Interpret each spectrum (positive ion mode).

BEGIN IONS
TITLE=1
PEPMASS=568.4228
175.132 999 C9H19O3+
117.092 752 C6H13O2+
310.311 557 C20H40NO+
566.570 377
565.567 365
233.174 265 C12H25O4+
204.152 245
299.308 209
311.319 180
282.280 159 C18H36NO+
309.321 144
115.075 141 C6H11O2+
203.135 124
291.213 109
END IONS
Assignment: Ion formula probably C32H58NO7+. This scan alone may not settle the call. (p = 0.61). Retention time: 541 s.

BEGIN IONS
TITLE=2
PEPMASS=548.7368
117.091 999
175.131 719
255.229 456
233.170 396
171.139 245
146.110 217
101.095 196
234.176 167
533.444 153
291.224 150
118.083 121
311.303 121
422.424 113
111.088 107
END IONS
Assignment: Fragments with one fitting formula: 171.139 C10H19O2+. Retention time: 530 s.

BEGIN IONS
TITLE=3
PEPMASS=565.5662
565.569 999 precursor
562.491 946
310.308 790 C20H40NO+
282.278 776 C18H36NO+
563.497 325
281.295 216 C18H37N2+
299.304 179 C18H39N2O+
327.337 179 C20H43N2O+
283.283 174
117.090 153 C6H13O2+
311.312 132
233.169 125
544.482 109
108.089 88
END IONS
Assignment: The ion is C36H73N2O2+. Class: Fatty Acyls. This scan alone may not settle the call. (p = 0.98). Retention time: 546 s.

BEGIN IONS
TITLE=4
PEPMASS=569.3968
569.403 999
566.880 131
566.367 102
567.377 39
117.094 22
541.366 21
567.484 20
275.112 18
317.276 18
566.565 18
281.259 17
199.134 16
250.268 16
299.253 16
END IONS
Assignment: Ion formula probably C30H58NaO8+. This scan alone may not settle the call. Retention time: 520 s.

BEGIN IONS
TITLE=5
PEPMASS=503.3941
311.294 999 C20H39O2+ (loss of C8H16O5)
312.295 250
339.317 123
81.071 68 C6H9+
313.298 53
227.200 50 C14H27O2+
END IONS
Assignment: Ion formula probably C28H55O7+. (p = 0.50). Retention time: 522 s.

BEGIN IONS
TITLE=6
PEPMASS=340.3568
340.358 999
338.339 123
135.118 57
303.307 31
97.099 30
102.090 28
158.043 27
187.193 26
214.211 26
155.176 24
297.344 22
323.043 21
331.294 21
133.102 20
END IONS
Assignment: Ion formula probably C22H46NO+. This scan alone may not settle the call. Retention time: 538 s.

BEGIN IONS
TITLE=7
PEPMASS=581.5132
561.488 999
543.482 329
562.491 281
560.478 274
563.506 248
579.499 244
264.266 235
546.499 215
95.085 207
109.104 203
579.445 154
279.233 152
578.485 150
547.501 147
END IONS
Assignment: Ion formula probably C36H69O5+. Retention time: 536 s.

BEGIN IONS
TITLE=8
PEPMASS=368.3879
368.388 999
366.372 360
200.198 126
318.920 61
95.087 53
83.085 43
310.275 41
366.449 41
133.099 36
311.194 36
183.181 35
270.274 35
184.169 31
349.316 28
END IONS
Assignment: Ion formula probably C24H50NO+. Retention time: 533 s.

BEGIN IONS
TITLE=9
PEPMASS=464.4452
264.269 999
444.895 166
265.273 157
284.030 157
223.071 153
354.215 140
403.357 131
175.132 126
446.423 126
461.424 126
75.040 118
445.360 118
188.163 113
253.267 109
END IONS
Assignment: Ion formula probably C30H58NO2+. Retention time: 530 s.

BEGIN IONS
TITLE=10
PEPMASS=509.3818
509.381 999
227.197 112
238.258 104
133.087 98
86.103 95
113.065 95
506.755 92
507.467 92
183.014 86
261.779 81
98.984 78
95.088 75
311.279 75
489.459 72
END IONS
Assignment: Ion formula probably C30H53O6+. This scan alone may not settle the call. Retention time: 532 s.

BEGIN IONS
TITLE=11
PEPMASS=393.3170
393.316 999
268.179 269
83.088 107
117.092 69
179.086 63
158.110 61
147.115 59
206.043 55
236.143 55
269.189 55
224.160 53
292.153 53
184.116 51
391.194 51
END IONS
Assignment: Ion formula probably C28H41O+. This scan alone may not settle the call. Retention time: 543 s.

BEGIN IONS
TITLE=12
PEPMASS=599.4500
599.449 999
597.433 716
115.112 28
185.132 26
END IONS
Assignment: Ion formula probably C32H64NaO8+. Another ion of the same compound would help confirm this. Retention time: 522 s.

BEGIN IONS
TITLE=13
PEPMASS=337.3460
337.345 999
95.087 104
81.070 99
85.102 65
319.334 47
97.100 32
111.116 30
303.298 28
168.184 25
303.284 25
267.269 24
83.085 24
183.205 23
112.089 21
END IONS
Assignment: Ion formula probably C23H45O+. Retention time: 521 s.

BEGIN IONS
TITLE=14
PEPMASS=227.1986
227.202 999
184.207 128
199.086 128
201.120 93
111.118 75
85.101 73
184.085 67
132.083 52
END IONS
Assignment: Ion formula probably C14H27O2+. This scan alone may not settle the call. Retention time: 546 s.

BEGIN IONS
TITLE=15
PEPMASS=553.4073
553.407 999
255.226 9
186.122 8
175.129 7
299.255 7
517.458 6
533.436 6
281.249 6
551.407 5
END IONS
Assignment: Ion formula probably C30H58NaO7+. Another ion of the same compound would help confirm this. Retention time: 527 s.

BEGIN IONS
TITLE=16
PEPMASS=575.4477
255.231 999 C16H31O2+
171.137 848 C10H19O2+
559.472 388
227.198 258 C14H27O2+
199.169 223 C12H23O2+
279.232 157 C18H31O2+
256.233 129
449.357 111
557.454 105
172.138 96
560.475 90
558.458 83
561.485 74
405.379 66
END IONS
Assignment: The ion is C32H63O8+. This scan alone may not settle the call. (p = 0.92). Retention time: 525 s.
Ranked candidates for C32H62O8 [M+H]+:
CCCCCCCCCCCC(=O)OCCOCCOCCOCCOCCOC(=O)CCCCCCCCC (10%)
something else (90%)

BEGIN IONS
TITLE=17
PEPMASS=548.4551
255.230 999 C16H31O2+
117.089 506 C6H13O2+
171.138 384 C10H19O2+
175.132 359 C9H19O3+
227.201 241 C14H27O2+
256.237 239
199.164 205
548.450 162 precursor
172.144 160
296.257 143 C18H34NO2+
233.173 130 C12H25O4+
157.122 126 C9H17O2+
545.369 107
546.389 94
END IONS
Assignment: Ion formula probably C30H62NO7+. This scan alone may not settle the call. (p = 0.79). Retention time: 529 s.

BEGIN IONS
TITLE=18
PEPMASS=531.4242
255.228 999
171.136 684 C10H19O2+
227.199 557 C14H27O2+
199.169 280 C12H23O2+
256.236 192
228.205 98
101.068 79
283.258 78
200.173 59
325.183 58
172.140 52
97.103 47
410.383 47
277.214 45 C18H29O2+
END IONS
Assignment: The ion is C30H59O7+. This scan alone may not settle the call. (p = 0.93). Retention time: 529 s.

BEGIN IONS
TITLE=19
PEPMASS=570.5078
570.509 999 precursor
552.500 605 C34H66NO4+ (loss of H2O)
553.503 194
280.261 177 C18H34NO+
262.253 161 C18H32N+
534.491 157 C34H64NO3+ (loss of 2 H2O)
281.266 85
298.278 76
272.261 61
117.089 54 C6H13O2+
316.287 51 C18H38NO3+
535.490 49
95.086 48 C7H11+
554.506 45
END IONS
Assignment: Likely formula C34H67NO5 ([M+H]+, ion C34H68NO5+). (p = 0.95). Retention time: 531 s.

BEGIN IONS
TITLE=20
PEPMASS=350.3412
350.340 999 precursor
86.097 44 C5H12N+
264.268 25 C18H34N+ (loss of C5H10O)
168.139 21 C10H18NO+ (loss of C13H26)
197.131 20
182.151 18
348.297 16
238.218 14 C15H28NO+ (loss of C8H16)
81.068 12
218.869 11
END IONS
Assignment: Ion formula probably C23H44NO+. This scan alone may not settle the call. (p = 0.70). Retention time: 527 s.

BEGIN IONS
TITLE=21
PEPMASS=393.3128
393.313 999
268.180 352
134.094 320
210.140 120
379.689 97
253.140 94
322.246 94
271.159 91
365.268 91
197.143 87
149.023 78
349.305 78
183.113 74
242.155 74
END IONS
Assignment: Ion formula probably C28H41O+. This scan alone may not settle the call. Retention time: 544 s.

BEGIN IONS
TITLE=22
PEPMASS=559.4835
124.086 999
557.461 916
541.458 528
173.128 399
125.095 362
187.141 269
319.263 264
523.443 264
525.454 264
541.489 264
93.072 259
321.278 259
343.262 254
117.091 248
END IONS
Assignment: No annotation. Retention time: 534 s.

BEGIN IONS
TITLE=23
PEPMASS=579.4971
561.486 999 C36H65O4+ (loss of H2O)
562.494 436
559.471 372
577.474 204
97.101 201 C7H13+
245.222 173
279.229 173 C18H31O2+
117.090 157 C6H13O2+
543.471 148 C36H63O3+ (loss of 2 H2O)
419.354 145 C27H47O3+ (loss of C9H20O2)
123.117 136 C9H15+
405.368 132 C27H49O2+ (loss of C9H18O3)
149.134 125
263.233 119
END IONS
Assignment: Ion formula probably C36H67O5+. (p = 0.89). Retention time: 543 s.

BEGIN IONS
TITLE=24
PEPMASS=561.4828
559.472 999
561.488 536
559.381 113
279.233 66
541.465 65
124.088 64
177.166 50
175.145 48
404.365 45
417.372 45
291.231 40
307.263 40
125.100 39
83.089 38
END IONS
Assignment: Ion formula probably C36H65O4+. This scan alone may not settle the call. Retention time: 538 s.

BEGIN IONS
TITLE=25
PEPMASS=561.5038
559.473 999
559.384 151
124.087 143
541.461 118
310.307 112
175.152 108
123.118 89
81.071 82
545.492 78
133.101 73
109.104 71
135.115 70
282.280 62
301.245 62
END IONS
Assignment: Fragments with one fitting formula: 123.118 C9H15+, 81.071 C6H9+. Retention time: 542 s.

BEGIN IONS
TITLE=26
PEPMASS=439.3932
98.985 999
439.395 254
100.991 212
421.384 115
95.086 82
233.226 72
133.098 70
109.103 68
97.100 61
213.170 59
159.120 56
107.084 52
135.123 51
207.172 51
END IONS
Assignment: The ion is C31H51O+. This scan alone may not settle the call. Some main peaks are unassigned, so the spectrum may be mixed. Retention time: 537 s.

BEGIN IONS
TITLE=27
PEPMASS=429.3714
429.374 999 precursor
165.090 902 C10H13O2+
427.301 150
317.246 133 C21H33O2+ (loss of C8H16)
163.109 128
205.122 127 C13H17O2+
177.132 110
166.095 107
275.203 103
427.361 101
191.104 100
177.100 80
303.233 80 C20H31O2+ (loss of C9H18)
109.100 78 C8H13+
END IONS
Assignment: Ion formula probably C29H49O2+. (p = 0.80). Retention time: 548 s.

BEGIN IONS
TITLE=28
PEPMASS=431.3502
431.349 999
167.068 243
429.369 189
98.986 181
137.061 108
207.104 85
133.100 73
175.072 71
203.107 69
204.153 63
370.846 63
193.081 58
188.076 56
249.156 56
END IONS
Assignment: Ion formula probably C28H47O3+. Retention time: 526 s.

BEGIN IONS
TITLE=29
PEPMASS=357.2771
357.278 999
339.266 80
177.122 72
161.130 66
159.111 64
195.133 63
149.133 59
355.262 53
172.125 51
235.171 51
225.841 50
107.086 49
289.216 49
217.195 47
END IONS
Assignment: Ion formula probably C24H37O2+. Retention time: 536 s.

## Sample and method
Organism or sample type: Homo sapiens
MS platform: maXis
Study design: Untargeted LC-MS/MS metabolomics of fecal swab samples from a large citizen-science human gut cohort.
Clinical group: healthy
Material: feces
Extract: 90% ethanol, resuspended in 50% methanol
Dataset: AmericanGut3K dataset
Repository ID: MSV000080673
